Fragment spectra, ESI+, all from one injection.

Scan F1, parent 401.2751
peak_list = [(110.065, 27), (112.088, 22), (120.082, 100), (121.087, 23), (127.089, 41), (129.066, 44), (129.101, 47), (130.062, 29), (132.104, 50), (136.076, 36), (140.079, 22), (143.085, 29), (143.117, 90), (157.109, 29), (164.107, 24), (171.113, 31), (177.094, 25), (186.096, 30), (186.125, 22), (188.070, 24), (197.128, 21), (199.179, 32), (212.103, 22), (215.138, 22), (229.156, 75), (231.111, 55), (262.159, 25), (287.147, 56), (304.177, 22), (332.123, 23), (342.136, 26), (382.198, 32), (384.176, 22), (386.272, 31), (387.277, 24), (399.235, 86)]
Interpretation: By mass alone: 120.082 C8H10N+. No formula scored well. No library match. Retention 234 s.

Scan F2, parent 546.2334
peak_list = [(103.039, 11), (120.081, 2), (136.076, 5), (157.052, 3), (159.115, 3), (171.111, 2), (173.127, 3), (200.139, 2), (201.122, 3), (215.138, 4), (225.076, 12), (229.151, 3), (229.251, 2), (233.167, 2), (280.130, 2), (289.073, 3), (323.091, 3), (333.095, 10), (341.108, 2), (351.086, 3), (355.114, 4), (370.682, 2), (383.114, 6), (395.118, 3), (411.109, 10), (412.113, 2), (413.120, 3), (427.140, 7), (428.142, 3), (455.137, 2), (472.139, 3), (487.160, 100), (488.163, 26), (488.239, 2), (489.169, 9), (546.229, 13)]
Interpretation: Losses from the precursor: C3H9N to 487.160. By mass alone: 103.039 C4H7O3+. No formula scored well. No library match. Retention 246 s.

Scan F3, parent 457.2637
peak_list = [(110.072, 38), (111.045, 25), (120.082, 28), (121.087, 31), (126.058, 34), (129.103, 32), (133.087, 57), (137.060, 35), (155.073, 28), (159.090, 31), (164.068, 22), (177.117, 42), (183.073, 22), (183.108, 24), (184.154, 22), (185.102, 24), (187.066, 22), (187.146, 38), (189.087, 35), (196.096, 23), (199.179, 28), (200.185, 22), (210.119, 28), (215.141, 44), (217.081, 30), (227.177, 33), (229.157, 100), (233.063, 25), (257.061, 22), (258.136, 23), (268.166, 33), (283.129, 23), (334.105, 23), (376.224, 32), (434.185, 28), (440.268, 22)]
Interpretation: By mass alone: 133.087 C6H13O3+, 121.087 C5H13O3+, 120.082 C8H10N+, 111.045 C6H7O2+. No formula scored well. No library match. Retention 262 s.

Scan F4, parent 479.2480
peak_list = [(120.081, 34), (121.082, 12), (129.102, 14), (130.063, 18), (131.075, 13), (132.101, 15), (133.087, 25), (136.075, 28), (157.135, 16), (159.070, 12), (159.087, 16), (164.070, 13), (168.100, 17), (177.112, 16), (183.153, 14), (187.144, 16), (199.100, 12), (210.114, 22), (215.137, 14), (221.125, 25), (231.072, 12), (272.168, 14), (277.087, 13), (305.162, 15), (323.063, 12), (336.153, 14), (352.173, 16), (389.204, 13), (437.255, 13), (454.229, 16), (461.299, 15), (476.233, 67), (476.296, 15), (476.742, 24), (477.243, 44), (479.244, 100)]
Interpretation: By mass alone: 157.135 C8H17N2O+, 120.081 C8H10N+. No formula scored well. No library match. Retention 262 s.

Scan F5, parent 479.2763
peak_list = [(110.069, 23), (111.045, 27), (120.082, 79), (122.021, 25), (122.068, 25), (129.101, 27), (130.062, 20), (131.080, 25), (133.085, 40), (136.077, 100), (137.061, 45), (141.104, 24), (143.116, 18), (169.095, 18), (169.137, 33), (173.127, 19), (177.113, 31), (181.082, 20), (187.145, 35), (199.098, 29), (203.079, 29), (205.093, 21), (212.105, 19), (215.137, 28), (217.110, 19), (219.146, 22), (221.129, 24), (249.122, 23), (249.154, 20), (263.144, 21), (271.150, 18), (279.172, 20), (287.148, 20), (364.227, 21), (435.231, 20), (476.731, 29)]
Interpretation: By mass alone: 137.061 C8H9O2+, 136.077 C8H10NO+, 120.082 C8H10N+. No formula scored well. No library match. Retention 268 s.

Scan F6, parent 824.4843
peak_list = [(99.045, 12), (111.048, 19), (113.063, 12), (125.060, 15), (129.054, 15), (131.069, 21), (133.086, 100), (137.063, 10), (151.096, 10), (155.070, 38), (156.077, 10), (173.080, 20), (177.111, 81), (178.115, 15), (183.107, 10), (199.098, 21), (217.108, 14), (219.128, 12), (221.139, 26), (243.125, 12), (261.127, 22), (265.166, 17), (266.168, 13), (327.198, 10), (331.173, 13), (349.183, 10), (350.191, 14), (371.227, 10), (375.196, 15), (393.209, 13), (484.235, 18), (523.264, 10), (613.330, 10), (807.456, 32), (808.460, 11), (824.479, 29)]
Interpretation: Best ion formula, uncertain: C36H74NO19+. Retention 270 s.
Peak assignments: 824.479: C36H74NO19+ (precursor) | 807.456: C36H71O19+ loss of NH3 | 523.264: C20H43O15+ | 375.196: C25H27O3+ | 371.227: C16H35O9+ | 350.191: C26H24N+ | 349.183: C26H23N+• | 266.168: C19H22O+• | 265.166: C12H25O6+ | 261.127: C19H17O+ | 243.125: C12H19O5+ | 221.139: C10H21O5+ | 217.108: C10H17O5+ | 199.098: C10H15O4+ | 177.111: C8H17O4+ | 155.070: C8H11O3+ | 151.096: C6H15O4+ | 133.086: C6H13O3+ | 131.069: C6H11O3+ | 129.054: C6H9O3+ | 125.060: C7H9O2+

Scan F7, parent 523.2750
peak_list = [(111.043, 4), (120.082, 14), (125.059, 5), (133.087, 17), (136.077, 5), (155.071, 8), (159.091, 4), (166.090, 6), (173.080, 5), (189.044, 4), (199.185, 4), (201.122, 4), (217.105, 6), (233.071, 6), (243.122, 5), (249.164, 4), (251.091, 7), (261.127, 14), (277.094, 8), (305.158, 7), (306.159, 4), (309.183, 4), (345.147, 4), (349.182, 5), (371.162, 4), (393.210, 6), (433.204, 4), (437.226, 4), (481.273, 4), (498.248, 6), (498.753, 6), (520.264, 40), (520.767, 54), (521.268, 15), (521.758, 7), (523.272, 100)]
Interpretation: By mass alone: 136.077 C8H10NO+. No formula scored well. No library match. Retention 271 s.

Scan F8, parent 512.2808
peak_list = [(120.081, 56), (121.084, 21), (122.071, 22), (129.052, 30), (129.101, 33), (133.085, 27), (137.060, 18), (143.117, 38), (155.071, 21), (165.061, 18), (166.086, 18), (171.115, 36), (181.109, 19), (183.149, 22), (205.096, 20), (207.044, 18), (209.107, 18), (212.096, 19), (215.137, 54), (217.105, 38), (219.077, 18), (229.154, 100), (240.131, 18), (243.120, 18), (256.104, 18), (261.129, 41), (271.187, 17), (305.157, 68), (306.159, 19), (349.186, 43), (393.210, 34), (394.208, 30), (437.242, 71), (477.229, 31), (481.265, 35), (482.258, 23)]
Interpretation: By mass alone: 120.081 C8H10N+. No formula scored well. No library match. Retention 273 s.

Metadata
Source: Homo sapiens
MS platform: maXis
Study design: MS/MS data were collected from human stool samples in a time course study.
Material: stool
Method: maXis instrument, MS/MS
Title: Human Stool Study from Human Stool
